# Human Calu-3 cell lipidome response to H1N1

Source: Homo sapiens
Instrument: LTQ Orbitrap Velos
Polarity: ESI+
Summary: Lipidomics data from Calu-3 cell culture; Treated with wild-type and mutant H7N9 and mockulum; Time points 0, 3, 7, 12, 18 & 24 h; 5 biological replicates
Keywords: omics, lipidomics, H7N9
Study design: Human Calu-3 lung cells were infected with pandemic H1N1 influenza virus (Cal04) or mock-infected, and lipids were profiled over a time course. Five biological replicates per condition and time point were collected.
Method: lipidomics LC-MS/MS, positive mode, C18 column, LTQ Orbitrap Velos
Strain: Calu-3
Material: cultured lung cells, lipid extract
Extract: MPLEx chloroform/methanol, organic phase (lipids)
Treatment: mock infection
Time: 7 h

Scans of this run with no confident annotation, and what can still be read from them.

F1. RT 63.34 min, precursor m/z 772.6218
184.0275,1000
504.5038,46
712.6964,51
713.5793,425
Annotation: Tentatively the lipid PC 36:0 (C44H88NO8P, [M+H-H2O]+). Confidence 0.55.
Peak formulas, by exact mass: 184.0275: C8H9O3P+•

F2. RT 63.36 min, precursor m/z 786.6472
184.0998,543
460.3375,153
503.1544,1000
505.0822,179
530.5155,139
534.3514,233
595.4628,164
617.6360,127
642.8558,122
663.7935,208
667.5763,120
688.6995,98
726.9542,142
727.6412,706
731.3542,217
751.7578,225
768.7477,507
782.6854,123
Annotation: Tentative composition C44H89N3O6P+. This scan alone may not settle the call.

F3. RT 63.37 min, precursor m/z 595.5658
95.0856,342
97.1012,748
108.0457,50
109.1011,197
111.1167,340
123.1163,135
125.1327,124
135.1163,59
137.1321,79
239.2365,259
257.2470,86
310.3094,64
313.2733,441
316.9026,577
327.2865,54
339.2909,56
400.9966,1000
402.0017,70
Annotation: Tentative composition C38H75O4+. Confidence 0.73.
Peak formulas, by exact mass: 339.2909: C21H39O3+; 313.2733: C19H37O3+; 257.2470: C16H33O2+; 239.2365: C16H31O+; 137.1321: C10H17+; 135.1163: C10H15+; 125.1327: C9H17+; 123.1163: C9H15+; 111.1167: C8H15+; 109.1011: C8H13+; 97.1012: C7H13+; 95.0856: C7H11+

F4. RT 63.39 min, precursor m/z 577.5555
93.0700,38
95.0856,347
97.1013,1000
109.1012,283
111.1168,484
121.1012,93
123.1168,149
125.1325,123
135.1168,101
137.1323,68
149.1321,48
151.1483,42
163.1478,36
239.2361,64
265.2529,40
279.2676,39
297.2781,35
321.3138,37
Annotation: Tentative composition C38H73O3+. This ion alone may not settle the call. Confidence 0.56.
Peak formulas, by exact mass: 239.2361: C16H31O+; 151.1483: C11H19+; 149.1321: C11H17+; 137.1323: C10H17+; 135.1168: C10H15+; 125.1325: C9H17+; 123.1168: C9H15+; 121.1012: C9H13+; 111.1168: C8H15+; 109.1012: C8H13+; 97.1013: C7H13+; 95.0856: C7H11+

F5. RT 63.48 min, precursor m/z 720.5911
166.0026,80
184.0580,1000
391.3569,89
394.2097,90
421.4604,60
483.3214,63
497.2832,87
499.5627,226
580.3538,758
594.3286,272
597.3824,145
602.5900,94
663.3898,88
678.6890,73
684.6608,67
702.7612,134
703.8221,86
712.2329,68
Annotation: Tentative composition C40H83NO7P+.

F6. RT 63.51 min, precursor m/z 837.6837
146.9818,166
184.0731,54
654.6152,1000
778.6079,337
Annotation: Likely the lipid SM 42:1;O2 (C47H95N2O6P, [M+Na]+). Confidence 0.83.
Peak formulas, by exact mass: 778.6079: C44H86NNaO6P+ (C3H9N lost); 146.9818: C2H5NaO4P+

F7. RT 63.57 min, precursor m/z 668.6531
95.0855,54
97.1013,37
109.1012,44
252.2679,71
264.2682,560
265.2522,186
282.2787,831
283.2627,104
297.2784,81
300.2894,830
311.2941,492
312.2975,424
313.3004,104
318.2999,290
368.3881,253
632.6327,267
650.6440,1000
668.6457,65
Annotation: Likely the lipid Cer 42:0;O3 (C42H85NO4, [M+H]+). Confidence 0.74.
Peak formulas, by exact mass: 650.6440: C42H84NO3+ (H2O lost); 632.6327: C42H82NO2+ (2 H2O lost); 368.3881: C24H50NO+; 318.2999: C18H40NO3+; 311.2941: C20H39O2+; 300.2894: C18H38NO2+; 297.2784: C19H37O2+; 283.2627: C18H35O2+; 282.2787: C18H36NO+; 265.2522: C18H33O+; 264.2682: C18H34N+; 252.2679: C17H34N+; 109.1012: C8H13+; 95.0855: C7H11+

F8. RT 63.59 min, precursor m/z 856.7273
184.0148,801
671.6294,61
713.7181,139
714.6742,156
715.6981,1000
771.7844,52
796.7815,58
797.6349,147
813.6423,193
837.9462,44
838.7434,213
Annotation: Tentative composition C49H99N3O6P+. This ion alone may not settle the call.

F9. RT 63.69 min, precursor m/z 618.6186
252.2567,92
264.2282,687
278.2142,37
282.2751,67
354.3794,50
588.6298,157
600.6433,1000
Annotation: Ion formula C41H80NO2+; adduct and structure open. This scan alone may not settle the call. Much of the strong signal is not assigned to this ion.

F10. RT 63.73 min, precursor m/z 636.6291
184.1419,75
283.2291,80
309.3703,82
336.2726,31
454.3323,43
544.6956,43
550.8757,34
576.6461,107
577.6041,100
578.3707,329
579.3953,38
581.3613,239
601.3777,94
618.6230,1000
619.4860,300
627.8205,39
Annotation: Tentative composition C41H82NO3+.

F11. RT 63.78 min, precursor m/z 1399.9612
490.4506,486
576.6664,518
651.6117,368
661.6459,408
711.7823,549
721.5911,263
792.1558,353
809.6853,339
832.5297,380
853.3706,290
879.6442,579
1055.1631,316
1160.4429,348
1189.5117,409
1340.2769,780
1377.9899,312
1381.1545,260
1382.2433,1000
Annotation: Tentative composition C77H141O17P2+. This ion alone may not settle the call. Much of the strong signal is not assigned to this ion.

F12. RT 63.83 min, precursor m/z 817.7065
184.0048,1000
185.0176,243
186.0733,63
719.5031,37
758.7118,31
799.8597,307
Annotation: Tentative composition C47H96N2O6P+. The selected precursor is its M+2 isotope peak.

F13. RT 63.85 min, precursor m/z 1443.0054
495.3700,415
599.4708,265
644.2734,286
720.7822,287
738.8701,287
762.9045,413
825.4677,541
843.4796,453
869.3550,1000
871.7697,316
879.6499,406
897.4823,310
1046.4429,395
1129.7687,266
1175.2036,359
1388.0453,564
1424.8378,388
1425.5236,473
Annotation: Tentative composition C79H146NO17P2+. Much of the strong signal is not assigned to this ion.

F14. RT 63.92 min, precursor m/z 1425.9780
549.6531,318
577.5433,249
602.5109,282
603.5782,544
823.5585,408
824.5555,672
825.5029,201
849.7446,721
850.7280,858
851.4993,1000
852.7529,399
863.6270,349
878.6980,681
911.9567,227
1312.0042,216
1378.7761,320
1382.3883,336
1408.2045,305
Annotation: Tentative composition C79H143O17P2+. This ion alone may not settle the call. Much of the strong signal is not assigned to this ion.

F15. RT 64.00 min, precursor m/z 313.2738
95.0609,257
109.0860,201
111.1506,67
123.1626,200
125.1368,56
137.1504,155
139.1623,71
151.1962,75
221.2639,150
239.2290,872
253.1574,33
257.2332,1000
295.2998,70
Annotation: Tentative composition C19H37O3+. This scan alone may not settle the call. Much of the strong signal is not assigned to this ion.

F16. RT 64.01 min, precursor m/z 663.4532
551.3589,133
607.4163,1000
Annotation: Ion formula C42H64O4P+; adduct and structure open. This scan alone may not settle the call. Much of the strong signal is not assigned to this ion.

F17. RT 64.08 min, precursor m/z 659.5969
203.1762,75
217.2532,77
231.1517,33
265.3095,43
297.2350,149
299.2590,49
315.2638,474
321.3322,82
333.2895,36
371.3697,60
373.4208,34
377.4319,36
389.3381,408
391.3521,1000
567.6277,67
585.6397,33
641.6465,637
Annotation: Ion formula C43H79O4+; adduct and structure open. This scan alone may not settle the call. Much of the strong signal is not assigned to this ion.

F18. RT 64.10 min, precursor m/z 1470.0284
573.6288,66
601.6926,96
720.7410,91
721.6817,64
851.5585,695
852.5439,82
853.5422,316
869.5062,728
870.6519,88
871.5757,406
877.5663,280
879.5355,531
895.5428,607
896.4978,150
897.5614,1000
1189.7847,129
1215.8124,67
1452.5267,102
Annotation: Tentative composition C81H148NO17P2+. The selected precursor is its M+1 isotope peak.

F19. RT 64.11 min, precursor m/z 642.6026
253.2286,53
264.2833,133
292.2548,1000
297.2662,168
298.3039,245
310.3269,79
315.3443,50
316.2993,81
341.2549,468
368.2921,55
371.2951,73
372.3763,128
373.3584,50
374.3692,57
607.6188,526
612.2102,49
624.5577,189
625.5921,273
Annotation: Tentative composition C39H80NO5+. Much of the strong signal is not assigned to this ion.

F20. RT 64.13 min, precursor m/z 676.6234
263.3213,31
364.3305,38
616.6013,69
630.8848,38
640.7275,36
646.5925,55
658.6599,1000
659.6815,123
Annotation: Tentative composition C43H82NO4+. This ion alone may not settle the call.

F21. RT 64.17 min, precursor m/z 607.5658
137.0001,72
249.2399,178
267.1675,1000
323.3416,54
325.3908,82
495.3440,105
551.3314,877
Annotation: Ion formula C39H75O4+; adduct and structure open. This scan alone may not settle the call.

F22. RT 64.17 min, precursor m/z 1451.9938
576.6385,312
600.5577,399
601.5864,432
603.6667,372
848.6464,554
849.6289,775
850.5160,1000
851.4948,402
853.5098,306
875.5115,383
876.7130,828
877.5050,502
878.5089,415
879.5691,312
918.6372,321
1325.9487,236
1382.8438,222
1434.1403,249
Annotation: Tentative composition C81H145O17P2+. This ion alone may not settle the call. Much of the strong signal is not assigned to this ion.

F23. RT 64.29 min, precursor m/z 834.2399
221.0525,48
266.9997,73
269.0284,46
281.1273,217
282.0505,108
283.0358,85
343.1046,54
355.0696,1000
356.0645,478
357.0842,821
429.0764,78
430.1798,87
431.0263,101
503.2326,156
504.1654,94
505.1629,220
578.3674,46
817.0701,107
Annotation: Reads as siloxane background ion. This scan alone may not settle the call. Confidence 0.93.

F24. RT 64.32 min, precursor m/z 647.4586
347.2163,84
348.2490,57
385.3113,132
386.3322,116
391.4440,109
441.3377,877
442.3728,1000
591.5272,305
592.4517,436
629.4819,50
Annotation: Ion formula C42H64O3P+; adduct and structure open. This scan alone may not settle the call.

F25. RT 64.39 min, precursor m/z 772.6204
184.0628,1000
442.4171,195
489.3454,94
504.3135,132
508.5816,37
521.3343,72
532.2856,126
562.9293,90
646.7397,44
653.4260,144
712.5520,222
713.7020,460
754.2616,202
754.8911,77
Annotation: Tentative composition C44H87NO7P+. This scan alone may not settle the call. Much of the strong signal is not assigned to this ion.
